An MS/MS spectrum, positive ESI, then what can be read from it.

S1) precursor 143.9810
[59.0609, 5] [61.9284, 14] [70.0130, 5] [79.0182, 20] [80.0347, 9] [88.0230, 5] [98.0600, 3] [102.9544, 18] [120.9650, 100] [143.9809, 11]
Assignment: No annotation. Elutes at 841 s.

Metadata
Instrument: Q Exactive
Sample metadata: material: Burger; method: reverse phase C18, positive ESI, Q Exactive; extract: methanol-water 1:1
Data set: Burger ingredients common human diet
Tags: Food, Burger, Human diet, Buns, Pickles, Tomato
